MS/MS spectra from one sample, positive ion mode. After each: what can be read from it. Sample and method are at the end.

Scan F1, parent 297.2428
(79.0551,12) <C6H7+>
(81.0706,60) <C6H9+>
(83.0862,17) <C6H11+>
(84.9603,16)
(91.0553,12) <C7H7+>
(93.0706,17) <C7H9+>
(95.0862,58) <C7H11+>
(97.0656,9) <C6H9O+>
(97.1022,12) <C7H13+>
(99.0811,54) <C6H11O+>
(105.0707,11) <C8H9+>
(107.0864,22) <C8H11+>
(109.1018,34) <C8H13+>
(119.0863,9) <C9H11+>
(121.1014,19) <C9H13+>
(123.1175,16) <C9H15+>
(131.0862,11) <C10H11+>
(135.1172,25) <C10H15+>
(145.1019,12) <C11H13+>
(147.1170,49) <C11H15+>
(153.1281,15) <C10H17O+>
(158.9288,17)
(163.1125,15) <C11H15O+>
(165.1284,12) <C11H17O+>
(173.1335,15)
(176.9395,15)
(181.1586,9) <C12H21O+>
(186.9236,12)
(204.9338,30)
(214.9190,18)
(232.9286,100)
(243.2115,23) <C18H27+ (loss of 3 H2O)>
(250.9393,59)
(261.2220,40) <C18H29O+ (loss of 2 H2O)>
(279.2322,97) <C18H31O2+ (loss of H2O)>
(297.2430,10) <C18H33O3+ precursor>
-> Ion formula C18H33O3+; adduct and structure open. Eluted at 518 s.

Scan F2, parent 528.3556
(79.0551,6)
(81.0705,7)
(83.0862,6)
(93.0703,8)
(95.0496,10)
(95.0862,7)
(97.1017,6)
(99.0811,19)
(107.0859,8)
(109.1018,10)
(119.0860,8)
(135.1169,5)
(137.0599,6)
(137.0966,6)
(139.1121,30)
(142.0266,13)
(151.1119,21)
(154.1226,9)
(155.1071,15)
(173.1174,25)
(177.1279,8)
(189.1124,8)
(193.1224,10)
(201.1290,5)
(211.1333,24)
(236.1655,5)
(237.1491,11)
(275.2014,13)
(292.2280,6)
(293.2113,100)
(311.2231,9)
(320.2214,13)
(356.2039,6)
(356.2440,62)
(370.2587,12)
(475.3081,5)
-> Low-mass fragments fit 137.0966 C9H13O+, 135.1169 C10H15+, 119.0860 C9H11+, 109.1018 C8H13+, 107.0859 C8H11+, 99.0811 C6H11O+, 97.1017 C7H13+, 95.0862 C7H11+, 95.0496 C6H7O+, 93.0703 C7H9+, 83.0862 C6H11+, 81.0705 C6H9+, 79.0551 C6H7+. Ranked ion formulas (unconfirmed): C28H50NO8+ 0.21. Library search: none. Eluted at 518 s.

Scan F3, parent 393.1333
(107.0496,16) <C7H7O+>
(147.0442,10) <C9H7O2+>
(149.0236,6) <C8H5O3+>
(167.0342,7) <C8H7O4+>
(179.0341,100) <C9H7O4+>
(197.0447,51) <C9H9O5+>
(205.0499,8) <C11H9O4+>
(287.0916,73) <C16H15O5+>
(299.0917,98) <C17H15O5+ (loss of C6H6O)>
-> Tentatively methylphelligrin A, COc1cc2c(c(O)c1Cc1ccccc1O)C(=O)CC(c1ccc(O)cc1)O2 or a related isomer (C23H20O6, [M+H]+). Likely class: Diarylheptanoids. Eluted at 524 s.
Candidates for C23H20O6 [M+H]+, with the chance of each: 17% COc1cc(O)c(Cc2ccccc2O)c(O)c1C(=O)C=Cc1ccc(O)cc1; 14% methylphelligrin A, COc1cc2c(c(O)c1Cc1ccccc1O)C(=O)CC(c1ccc(O)cc1)O2; 11% Methylphelligrin B, COc1cc(O)c2c(c1Cc1ccccc1O)OC(c1ccc(O)cc1)CC2=O; 10% COc1cc(O)c(Cc2ccccc2O)c2c1C(=O)CC(c1ccc(O)cc1)O2 (in silico); 48% none of these

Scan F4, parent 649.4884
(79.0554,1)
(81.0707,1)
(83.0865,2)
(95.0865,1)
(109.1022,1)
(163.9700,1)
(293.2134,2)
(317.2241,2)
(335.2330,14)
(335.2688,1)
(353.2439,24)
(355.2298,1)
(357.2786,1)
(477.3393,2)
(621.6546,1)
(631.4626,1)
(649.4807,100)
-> Low-mass fragments fit 83.0865 C6H11+, 81.0707 C6H9+. No confident formula. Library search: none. Eluted at 535 s.

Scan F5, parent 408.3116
(159.1171,4)
(213.1639,7) <C16H21+>
(227.1793,3)
(285.2213,4)
(319.2422,10) <C24H31+ (loss of H11NO4)>
(337.2528,44) <C24H33O+ (loss of H9NO3)>
(355.2635,100) <C24H35O2+ (loss of 2 H2O + NH3)>
(373.2740,35) <C24H37O3+ (loss of H2O + NH3)>
(408.3111,7) <C24H42NO4+ precursor>
-> Likely 7alpha-hydroxy-3-oxo-5beta-cholan-24-oate, CC(CCC(=O)O)C1CCC2C3C(O)CC4CC(=O)CCC4(C)C3CCC12C or a close isomer (C24H38O4, [M+NH4]+). Likely class: Steroids and steroid derivatives. Eluted at 539 s.
Candidates for C24H38O4 [M+NH4]+, with the chance of each: 28% 12alpha-hydroxy-3-oxo-5beta-cholan-24-oate, CC(CCC(=O)O)C1CCC2C3CCC4CC(=O)CCC4(C)C3CC(O)C12C; 21% 7alpha-hydroxy-3-oxo-5beta-cholan-24-oate, CC(CCC(=O)O)C1CCC2C3C(O)CC4CC(=O)CCC4(C)C3CCC12C; 3% CC(CCC(=O)O)C1CCC2C3CC(=O)C4CC(O)CCC4(C)C3CCC12C; 48% none of these

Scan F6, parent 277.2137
(79.0551,20) <C6H7+>
(81.0706,25) <C6H9+>
(83.0863,9) <C6H11+>
(84.9604,10)
(85.1016,18) <C6H13+>
(89.0603,100)
(91.0549,17) <C7H7+>
(93.0705,50) <C7H9+>
(95.0862,27) <C7H11+>
(105.0703,14) <C8H9+>
(107.0860,27) <C8H11+>
(109.1018,11) <C8H13+>
(119.0858,11) <C9H11+>
(121.1015,27) <C9H13+>
(133.0860,15)
(133.1011,19) <C10H13+>
(135.1169,21) <C10H15+>
(145.1014,7) <C11H13+>
(147.1171,14) <C11H15+>
(149.1327,16) <C11H17+>
(151.0966,21)
(161.1328,16) <C12H17+>
(163.1113,6)
(171.1173,8)
(175.1481,7) <C13H19+>
(212.9460,20)
(215.1199,9)
(224.1238,20)
(225.1316,8)
(230.9567,13)
(233.1301,59)
(241.1956,9) <C18H25+ (loss of 2 H2O)>
(245.1389,7)
(259.1148,7)
(259.2058,12) <C18H27O+ (loss of H2O)>
(277.2162,80) <C18H29O2+ precursor>
-> Best ion formula, uncertain: C18H29O2+. Eluted at 541 s.

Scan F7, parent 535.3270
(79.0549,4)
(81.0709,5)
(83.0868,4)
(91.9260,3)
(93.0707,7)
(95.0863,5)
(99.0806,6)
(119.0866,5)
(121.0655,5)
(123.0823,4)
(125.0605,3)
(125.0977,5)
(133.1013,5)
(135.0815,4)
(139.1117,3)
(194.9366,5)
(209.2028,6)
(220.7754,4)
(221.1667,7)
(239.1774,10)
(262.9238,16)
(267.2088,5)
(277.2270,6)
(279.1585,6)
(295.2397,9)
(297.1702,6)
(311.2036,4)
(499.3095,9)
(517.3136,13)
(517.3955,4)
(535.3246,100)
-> Low-mass fragments fit 135.0815 C9H11O+, 133.1013 C10H13+, 125.0605 C7H9O2+, 121.0655 C8H9O+, 119.0866 C9H11+, 95.0863 C7H11+, 93.0707 C7H9+, 81.0709 C6H9+, 79.0549 C6H7+. No confident formula. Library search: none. Eluted at 542 s.

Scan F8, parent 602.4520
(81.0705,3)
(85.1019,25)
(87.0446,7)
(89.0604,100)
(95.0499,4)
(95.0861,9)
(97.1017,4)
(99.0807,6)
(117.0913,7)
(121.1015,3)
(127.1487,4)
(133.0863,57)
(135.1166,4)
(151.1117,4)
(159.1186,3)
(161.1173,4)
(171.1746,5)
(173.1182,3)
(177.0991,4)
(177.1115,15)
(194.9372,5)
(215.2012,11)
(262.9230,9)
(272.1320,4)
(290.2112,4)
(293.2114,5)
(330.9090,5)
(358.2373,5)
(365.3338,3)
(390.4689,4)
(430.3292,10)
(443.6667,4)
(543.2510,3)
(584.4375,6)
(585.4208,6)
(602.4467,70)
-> Low-mass fragments fit 95.0861 C7H11+, 89.0604 C4H9O2+, 87.0446 C4H7O2+, 85.1019 C6H13+. No confident formula. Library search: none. Eluted at 543 s.

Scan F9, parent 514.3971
(81.0707,4) <C6H9+>
(83.0862,4)
(85.1020,19) <C6H13+>
(87.0447,5) <C4H7O2+>
(89.0604,100) <C4H9O2+>
(93.0703,4)
(95.0860,7) <C7H11+>
(99.0809,3)
(109.1016,4) <C8H13+>
(117.0916,9) <C6H13O2+>
(127.1485,4)
(133.0862,55) <C6H13O3+>
(171.1743,4) <C11H23O+>
(177.1124,16) <C8H17O4+>
(177.1275,4)
(203.1433,4)
(215.2005,10) <C13H27O2+>
(221.1546,3)
(259.2272,5) <C15H31O3+>
(347.2213,3)
(371.2273,5) <C16H35O9+>
(443.3148,5)
(461.3249,4)
(497.3690,11) <C25H53O9+ (loss of NH3)>
(514.3951,5) <C25H56NO9+ precursor>
-> [M+NH4]+ of C25H52O9; best candidate, uncertain: CCCCCCCCCOCCOCCOCCOCCOCCOCCOCCOCCO. Likely class: Organooxygen compounds. Eluted at 543 s.
Candidates for C25H52O9 [M+NH4]+, with the chance of each: 62% CCCCCCCCCOCCOCCOCCOCCOCCOCCOCCOCCO; 38% none of these

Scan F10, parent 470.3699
(85.1018,25) <C6H13+>
(89.0603,100) <C4H9O2+>
(93.0706,4) <C7H9+>
(95.0860,4)
(117.0912,5) <C6H13O2+>
(127.1483,4) <C9H19+>
(133.0862,48) <C6H13O3+>
(135.1173,5) <C10H15+>
(171.1747,6) <C11H23O+>
(177.1122,14) <C8H17O4+>
(215.2000,10)
(259.2271,6)
(283.1744,4)
(327.2000,11)
(453.3426,16) <C23H49O8+ (loss of NH3)>
-> [M+NH4]+ of C23H48O8; best candidate, uncertain: CCCCCCCCCOCCOCCOCCOCCOCCOCCOCCO. Likely class: Organooxygen compounds. Eluted at 543 s.
Candidates for C23H48O8 [M+NH4]+, with the chance of each: 62% CCCCCCCCCOCCOCCOCCOCCOCCOCCOCCO; 38% none of these

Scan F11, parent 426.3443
(85.1019,20) <C6H13+>
(89.0603,100) <C4H9O2+>
(117.0913,3)
(127.1483,4)
(133.0862,51) <C6H13O3+>
(171.1747,5) <C11H23O+>
(177.1126,15) <C8H17O4+>
(215.2002,10) <C13H27O2+>
(259.2268,4)
(283.1754,11) <C12H27O7+>
(409.3167,24) <C21H45O7+ (loss of NH3)>
-> [M+NH4]+ of C21H44O7; best candidate, uncertain: CCCCCCCCCOCCOCCOCCOCCOCCOCCO. Likely class: Organooxygen compounds. Eluted at 544 s.
Candidates for C21H44O7 [M+NH4]+, with the chance of each: 66% CCCCCCCCCOCCOCCOCCOCCOCCOCCO; 34% none of these

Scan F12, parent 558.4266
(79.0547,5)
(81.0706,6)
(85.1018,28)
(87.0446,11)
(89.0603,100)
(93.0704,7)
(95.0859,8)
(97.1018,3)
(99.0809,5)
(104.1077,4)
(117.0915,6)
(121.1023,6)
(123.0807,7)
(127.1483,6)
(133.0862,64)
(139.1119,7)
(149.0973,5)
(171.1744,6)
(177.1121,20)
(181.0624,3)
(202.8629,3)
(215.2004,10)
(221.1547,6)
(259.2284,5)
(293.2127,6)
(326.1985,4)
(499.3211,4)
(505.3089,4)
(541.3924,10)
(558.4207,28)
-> Low-mass fragments fit 127.1483 C9H19+, 121.1023 C9H13+, 117.0915 C6H13O2+, 95.0859 C7H11+, 93.0704 C7H9+, 89.0603 C4H9O2+, 87.0446 C4H7O2+, 85.1018 C6H13+, 81.0706 C6H9+. No confident formula. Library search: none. Eluted at 544 s.

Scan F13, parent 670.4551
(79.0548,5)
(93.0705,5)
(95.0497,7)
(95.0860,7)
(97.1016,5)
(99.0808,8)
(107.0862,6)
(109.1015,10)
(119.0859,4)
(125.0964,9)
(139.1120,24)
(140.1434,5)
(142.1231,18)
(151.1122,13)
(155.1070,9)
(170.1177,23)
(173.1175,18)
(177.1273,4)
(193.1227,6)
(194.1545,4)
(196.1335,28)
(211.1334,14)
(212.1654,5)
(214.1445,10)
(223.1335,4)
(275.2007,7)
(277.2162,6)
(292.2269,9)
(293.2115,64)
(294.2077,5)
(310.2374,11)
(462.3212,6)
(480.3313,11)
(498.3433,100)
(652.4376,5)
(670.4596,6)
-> Low-mass fragments fit 140.1434 C9H18N+, 109.1015 C8H13+, 107.0862 C8H11+, 99.0808 C6H11O+, 97.1016 C7H13+, 95.0860 C7H11+, 95.0497 C6H7O+. Ranked ion formulas (unconfirmed): C36H64NO10+ 0.39. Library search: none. Eluted at 547 s.

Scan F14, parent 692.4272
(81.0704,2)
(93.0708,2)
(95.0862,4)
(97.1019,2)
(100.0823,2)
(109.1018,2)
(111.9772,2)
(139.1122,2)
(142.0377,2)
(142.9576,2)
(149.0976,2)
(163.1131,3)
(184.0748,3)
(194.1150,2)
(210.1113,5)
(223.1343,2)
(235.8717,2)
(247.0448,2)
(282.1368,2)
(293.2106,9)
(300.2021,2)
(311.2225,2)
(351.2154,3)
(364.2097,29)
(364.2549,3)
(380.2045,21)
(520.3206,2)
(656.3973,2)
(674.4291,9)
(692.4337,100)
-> Low-mass fragments fit 163.1131 C11H15O+, 139.1122 C9H15O+, 109.1018 C8H13+, 97.1019 C7H13+, 95.0862 C7H11+, 93.0708 C7H9+, 81.0704 C6H9+. No confident formula. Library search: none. Eluted at 548 s.

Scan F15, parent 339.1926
(81.0707,3)
(95.0862,4)
(321.1827,100) <C20H26NaO2+ (loss of H2O)>
(321.2581,3)
(339.1930,19) <C20H28NaO3+ precursor>
-> C20H28NaO3+; most likely C20H28O3 as [M+Na]+. No structure assigned. Eluted at 548 s.
Candidates for C20H28O3 [M+Na]+, with the chance of each: 10% CC(C)(O)c1ccc2c(c1)CCC1C(C)(C(=O)O)CCCC21C; 5% CC(C)c1ccc2c(c1)C(O)CC1C(C)(C(=O)O)CCCC21C; 85% none of these

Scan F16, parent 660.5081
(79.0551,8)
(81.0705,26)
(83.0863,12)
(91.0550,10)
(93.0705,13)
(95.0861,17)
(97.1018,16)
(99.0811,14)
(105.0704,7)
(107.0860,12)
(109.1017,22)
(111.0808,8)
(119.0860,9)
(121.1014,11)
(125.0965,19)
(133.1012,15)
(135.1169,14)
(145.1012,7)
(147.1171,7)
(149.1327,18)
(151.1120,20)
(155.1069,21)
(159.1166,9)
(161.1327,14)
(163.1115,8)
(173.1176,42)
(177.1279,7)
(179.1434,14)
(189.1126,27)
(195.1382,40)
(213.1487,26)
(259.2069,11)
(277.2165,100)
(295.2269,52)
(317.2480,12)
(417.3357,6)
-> Low-mass fragments fit 161.1327 C12H17+, 159.1166 C12H15+, 149.1327 C11H17+, 147.1171 C11H15+, 145.1012 C11H13+, 135.1169 C10H15+, 133.1012 C10H13+, 121.1014 C9H13+, 119.0860 C9H11+, 111.0808 C7H11O+, 109.1017 C8H13+, 107.0860 C8H11+, 105.0704 C8H9+, 99.0811 C6H11O+, 97.1018 C7H13+, 95.0861 C7H11+, 93.0705 C7H9+, 91.0550 C7H7+, 83.0863 C6H11+, 81.0705 C6H9+, 79.0551 C6H7+. Ranked ion formulas (unconfirmed): C36H70NO9+ 0.16. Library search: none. Eluted at 552 s.

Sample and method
Sample origin: Mus musculus
MS platform: Q Exactive
Study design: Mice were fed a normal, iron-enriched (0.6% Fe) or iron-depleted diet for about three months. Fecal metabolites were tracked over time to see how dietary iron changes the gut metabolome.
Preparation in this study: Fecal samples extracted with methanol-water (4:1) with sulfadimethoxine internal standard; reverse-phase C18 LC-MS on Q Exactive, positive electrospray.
Extract: methanol-water (4:1)
Material: feces
Treatment: iron-enriched diet (0.6% Fe)
Health: healthy
Method: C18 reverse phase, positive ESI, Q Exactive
Time: day 75
Data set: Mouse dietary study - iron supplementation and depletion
Keywords: Dietary study, iron, metals
